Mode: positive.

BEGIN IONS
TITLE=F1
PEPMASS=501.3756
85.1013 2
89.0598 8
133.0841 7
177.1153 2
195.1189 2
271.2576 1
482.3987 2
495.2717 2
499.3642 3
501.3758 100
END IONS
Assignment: Composition C26H54NaO7+; not identified further. This ion alone may not settle the call. Elutes at 417 s.

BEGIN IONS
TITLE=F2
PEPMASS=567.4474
85.1015 42 C6H13+
89.0605 79 C4H9O2+
133.0852 100
177.1128 44 C8H17O4+
271.2632 73 C17H35O2+
283.2646 30
309.2757 61
371.2270 48 C16H35O9+
565.3801 30
567.4444 50 C30H63O9+ precursor
END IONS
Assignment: C30H63O9+; most likely C30H62O9 as [M+H]+. No structure assigned. This scan alone may not settle the call. (p = 0.77). Elutes at 419 s.
Candidates for C30H62O9 [M+H]+, with the chance of each: CCCCCCCCCCCCCCOCCOCCOCCOCCOCCOCCOCCOCCO, p=32%; none of these, p=68%

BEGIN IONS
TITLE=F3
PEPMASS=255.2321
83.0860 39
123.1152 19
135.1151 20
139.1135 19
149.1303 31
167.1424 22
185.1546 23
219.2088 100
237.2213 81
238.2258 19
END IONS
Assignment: Composition C16H31O2+; not identified further. This scan alone may not settle the call. Elutes at 419 s.

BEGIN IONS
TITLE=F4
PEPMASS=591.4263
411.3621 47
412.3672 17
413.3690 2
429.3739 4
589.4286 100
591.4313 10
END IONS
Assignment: C35H59O7+; most likely C35H58O7 as [M+H]+. No structure assigned. Some main peaks are unassigned, so the spectrum may be mixed. Elutes at 421 s.

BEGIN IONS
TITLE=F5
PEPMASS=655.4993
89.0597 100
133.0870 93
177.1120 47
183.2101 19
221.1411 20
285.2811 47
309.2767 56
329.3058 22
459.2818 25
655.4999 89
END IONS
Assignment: Composition C34H71O11+; not identified further. This scan alone may not settle the call. Elutes at 421 s.

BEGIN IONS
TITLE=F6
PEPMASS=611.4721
89.0590 84 C4H9O2+
133.0854 89
177.1116 74 C8H17O4+
221.1380 25 C10H21O5+
285.2800 35
309.2784 80 C20H37O2+
310.2814 21
329.3052 28 C20H41O3+
415.2572 30
611.4747 100 C32H67O10+ precursor
END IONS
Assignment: Tentatively CCCCCCCCCCCCCCOCCOCCOCCOCCOCCOCCOCCOCCOCCO or a related isomer (C32H66O10, [M+H]+). (p = 0.69). Elutes at 422 s.
Candidates for C32H66O10 [M+H]+, with the chance of each: CCCCCCCCCCCCCCOCCOCCOCCOCCOCCOCCOCCOCCOCCO, p=69%; none of these, p=31%

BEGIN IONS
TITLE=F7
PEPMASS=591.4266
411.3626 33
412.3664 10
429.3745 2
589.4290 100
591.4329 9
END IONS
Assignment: Ion formula probably C35H59O7+. This scan alone may not settle the call. Some main peaks are unassigned, so the spectrum may be mixed. Elutes at 423 s.

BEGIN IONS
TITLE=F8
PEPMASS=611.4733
85.1007 21 C6H13+
89.0602 84 C4H9O2+
133.0850 96
177.1122 64 C8H17O4+
221.1380 19 C10H21O5+
285.2791 34 C18H37O2+
309.2803 77
310.2821 23
415.2534 25 C18H39O10+
611.4741 100 C32H67O10+ precursor
END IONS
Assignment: Tentatively CCCCCCCCCCCCCCOCCOCCOCCOCCOCCOCCOCCOCCOCCO or a related isomer (C32H66O10, [M+H]+). (p = 0.69). Elutes at 423 s.
Candidates for C32H66O10 [M+H]+, with the chance of each: CCCCCCCCCCCCCCOCCOCCOCCOCCOCCOCCOCCOCCOCCO, p=69%; none of these, p=31%

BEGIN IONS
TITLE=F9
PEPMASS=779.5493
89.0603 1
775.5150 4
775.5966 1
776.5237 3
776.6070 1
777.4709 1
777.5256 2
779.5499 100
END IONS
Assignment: Ion formula probably C39H80NaO13+. This ion alone may not settle the call. Elutes at 423 s.

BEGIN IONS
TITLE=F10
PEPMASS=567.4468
89.0596 68 C4H9O2+
133.0858 100
177.1128 77 C8H17O4+
221.1377 16 C10H21O5+
285.2795 45 C18H37O2+
309.2800 48
327.2039 20
329.3052 17 C20H41O3+
371.2296 27
567.4457 96 C30H63O9+ precursor
END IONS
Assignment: C30H63O9+; most likely C30H62O9 as [M+H]+. No structure assigned. This scan alone may not settle the call. (p = 0.77). Elutes at 423 s.
Candidates for C30H62O9 [M+H]+, with the chance of each: CCCCCCCCCCCCCCOCCOCCOCCOCCOCCOCCOCCOCCO, p=32%; none of these, p=68%

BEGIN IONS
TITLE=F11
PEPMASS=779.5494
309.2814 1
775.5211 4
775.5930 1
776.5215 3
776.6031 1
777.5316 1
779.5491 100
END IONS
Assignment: Ion formula probably C39H80NaO13+. This ion alone may not settle the call. Elutes at 424 s.

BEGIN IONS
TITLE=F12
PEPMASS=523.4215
85.1010 25 C6H13+
89.0600 60
133.0862 90
177.1122 39
283.1765 17
285.2793 20 C18H37O2+
309.2803 35
327.2022 23 C14H31O8+
329.3102 23
523.4213 100 C28H59O8+ precursor
END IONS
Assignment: C28H59O8+; most likely C28H58O8 as [M+H]+. No structure assigned. This scan alone may not settle the call. (p = 0.89). Elutes at 424 s.
Candidates for C28H58O8 [M+H]+, with the chance of each: CCCCCCCCCCCCCCOCCOCCOCCOCCOCCOCCOCCO, p=36%; none of these, p=64%

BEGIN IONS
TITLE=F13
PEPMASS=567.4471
89.0604 75 C4H9O2+
133.0856 89
177.1134 77
221.1389 20 C10H21O5+
283.1764 18
285.2793 47 C18H37O2+
309.2787 81 C20H37O2+
327.1957 21
371.2319 29
567.4476 100 C30H63O9+ precursor
END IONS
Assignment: C30H63O9+; most likely C30H62O9 as [M+H]+. No structure assigned. This scan alone may not settle the call. (p = 0.77). Elutes at 425 s.
Candidates for C30H62O9 [M+H]+, with the chance of each: CCCCCCCCCCCCCCOCCOCCOCCOCCOCCOCCOCCOCCO, p=32%; none of these, p=68%

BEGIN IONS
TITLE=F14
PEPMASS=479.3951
85.1021 15
89.0600 100
90.0641 15
133.0864 88
177.1106 46
241.2528 15 C16H33O+
283.1776 33
285.2795 31 C18H37O2+
309.2775 14
479.3923 81 C26H55O7+ precursor
END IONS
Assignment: C26H55O7+; most likely C26H54O7 as [M+H]+. No structure assigned. This scan alone may not settle the call. (p = 0.75). Elutes at 427 s.
Candidates for C26H54O7 [M+H]+, with the chance of each: 3,6,9,12,15,18-Hexaoxadotriacontan-1-ol, CCCCCCCCCCCCCCOCCOCCOCCOCCOCCOCCO, p=18%; CCCCCCCCCCOCCOCCOCCOCCOCCOCCCCCCO, p=3%; none of these, p=79%

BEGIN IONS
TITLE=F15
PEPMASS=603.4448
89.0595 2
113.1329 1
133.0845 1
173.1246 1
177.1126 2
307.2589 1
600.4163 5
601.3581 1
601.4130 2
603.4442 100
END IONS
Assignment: Ion formula probably C31H64NaO9+. This ion alone may not settle the call. Elutes at 430 s.

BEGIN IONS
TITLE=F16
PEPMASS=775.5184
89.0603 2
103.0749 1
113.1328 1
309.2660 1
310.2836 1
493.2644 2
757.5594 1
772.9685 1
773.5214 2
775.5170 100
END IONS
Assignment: Fragments with one fitting formula: 113.1328 C8H17+, 89.0603 C4H9O2+. Elutes at 430 s.

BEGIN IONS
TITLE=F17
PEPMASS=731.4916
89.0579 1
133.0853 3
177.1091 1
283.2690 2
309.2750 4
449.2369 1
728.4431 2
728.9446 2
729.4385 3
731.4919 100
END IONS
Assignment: No confident match or formula. Elutes at 431 s.

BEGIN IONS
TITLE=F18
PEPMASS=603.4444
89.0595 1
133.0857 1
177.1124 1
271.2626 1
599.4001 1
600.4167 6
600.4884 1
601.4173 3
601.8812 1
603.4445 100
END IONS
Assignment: Ion formula probably C31H64NaO9+. This ion alone may not settle the call. Elutes at 431 s.

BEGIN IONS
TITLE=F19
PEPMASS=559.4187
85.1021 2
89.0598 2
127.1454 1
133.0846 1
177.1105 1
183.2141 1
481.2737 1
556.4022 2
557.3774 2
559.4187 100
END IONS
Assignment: Ion formula probably C29H60NaO8+. This scan alone may not settle the call. Elutes at 432 s.

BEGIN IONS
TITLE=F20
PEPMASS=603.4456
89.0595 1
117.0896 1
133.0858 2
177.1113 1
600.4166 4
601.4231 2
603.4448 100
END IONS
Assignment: Ion formula probably C31H64NaO9+. This ion alone may not settle the call. Elutes at 433 s.

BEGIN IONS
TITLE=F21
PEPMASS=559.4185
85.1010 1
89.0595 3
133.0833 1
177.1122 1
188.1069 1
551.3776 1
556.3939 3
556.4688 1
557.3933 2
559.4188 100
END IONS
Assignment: Ion formula probably C29H60NaO8+. This scan alone may not settle the call. Elutes at 433 s.

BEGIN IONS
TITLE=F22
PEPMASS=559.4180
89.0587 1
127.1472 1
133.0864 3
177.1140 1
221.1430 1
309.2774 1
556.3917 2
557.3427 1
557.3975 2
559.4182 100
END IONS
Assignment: Ion formula probably C29H60NaO8+. This scan alone may not settle the call. Elutes at 434 s.

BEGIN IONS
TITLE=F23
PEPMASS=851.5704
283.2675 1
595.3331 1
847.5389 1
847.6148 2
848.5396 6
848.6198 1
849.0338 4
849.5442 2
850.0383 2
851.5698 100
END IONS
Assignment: Ion formula probably C42H84NaO15+. This ion alone may not settle the call. Elutes at 434 s.

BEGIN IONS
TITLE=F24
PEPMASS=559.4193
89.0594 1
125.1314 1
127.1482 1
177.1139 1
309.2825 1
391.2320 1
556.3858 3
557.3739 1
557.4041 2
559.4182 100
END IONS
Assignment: Ion formula probably C29H60NaO8+. This scan alone may not settle the call. Elutes at 435 s.

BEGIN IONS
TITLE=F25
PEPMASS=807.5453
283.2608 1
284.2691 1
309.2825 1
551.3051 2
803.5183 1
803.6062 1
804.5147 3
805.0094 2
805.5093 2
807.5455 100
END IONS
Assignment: Ion formula probably C40H80NaO14+. This ion alone may not settle the call. Elutes at 435 s.

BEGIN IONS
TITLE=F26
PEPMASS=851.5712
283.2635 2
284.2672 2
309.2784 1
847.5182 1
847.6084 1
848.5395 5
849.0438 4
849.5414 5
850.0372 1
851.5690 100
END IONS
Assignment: Ion formula probably C42H84NaO15+. This ion alone may not settle the call. Elutes at 436 s.

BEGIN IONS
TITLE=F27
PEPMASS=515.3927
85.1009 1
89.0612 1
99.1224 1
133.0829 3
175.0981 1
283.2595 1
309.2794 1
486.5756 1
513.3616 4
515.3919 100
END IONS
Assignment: Ion formula probably C27H56NaO7+. This scan alone may not settle the call. Elutes at 436 s.

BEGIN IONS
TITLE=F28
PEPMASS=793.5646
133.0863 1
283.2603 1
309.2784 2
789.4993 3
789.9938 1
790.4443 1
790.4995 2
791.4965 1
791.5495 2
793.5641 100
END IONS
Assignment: Unknown. Elutes at 436 s.

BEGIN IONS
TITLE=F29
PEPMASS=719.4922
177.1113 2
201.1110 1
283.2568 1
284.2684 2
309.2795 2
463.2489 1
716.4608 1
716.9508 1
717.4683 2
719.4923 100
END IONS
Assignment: Ion formula probably C36H72NaO12+. Elutes at 436 s.

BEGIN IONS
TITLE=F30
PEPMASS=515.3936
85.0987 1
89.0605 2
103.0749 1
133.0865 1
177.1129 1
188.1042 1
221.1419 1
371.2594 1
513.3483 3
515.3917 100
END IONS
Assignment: Ion formula probably C27H56NaO7+. This scan alone may not settle the call. Elutes at 437 s.

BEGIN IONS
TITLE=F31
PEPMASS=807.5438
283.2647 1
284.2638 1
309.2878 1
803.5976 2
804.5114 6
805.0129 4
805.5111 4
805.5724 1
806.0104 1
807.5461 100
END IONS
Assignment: Ion formula probably C40H80NaO14+. This ion alone may not settle the call. Elutes at 437 s.

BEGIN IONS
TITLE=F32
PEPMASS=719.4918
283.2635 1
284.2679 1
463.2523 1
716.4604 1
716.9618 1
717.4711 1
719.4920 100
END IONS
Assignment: Ion formula probably C36H72NaO12+. This scan alone may not settle the call. Elutes at 438 s.

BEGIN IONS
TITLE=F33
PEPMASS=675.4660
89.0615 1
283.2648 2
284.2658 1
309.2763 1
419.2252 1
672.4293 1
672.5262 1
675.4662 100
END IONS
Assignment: Ion formula probably C34H68NaO11+. This scan alone may not settle the call. Elutes at 438 s.

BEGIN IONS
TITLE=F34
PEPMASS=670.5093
89.0599 8 C4H9O2+
133.0860 13
177.1143 4
215.1276 5 C11H19O4+
283.2634 100 C18H35O2+
284.2653 17
609.4517 4
653.4819 10 C34H69O11+
667.4083 4
670.5103 36 C34H72NO11+ precursor
END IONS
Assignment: Tentatively CCCCCCCCCCCCCCCC(=O)OCCOCCOCCOCCOCCOCCOCCOCCOCCO or a related isomer (C34H68O11, [M+NH4]+). Likely class: Fatty Acyls. (p = 0.68). Elutes at 440 s.
Candidates for C34H68O11 [M+NH4]+, with the chance of each: CCCCCCCCCCCCCCCC(=O)OCCOCCOCCOCCOCCOCCOCCOCCOCCO, p=68%; none of these, p=32%
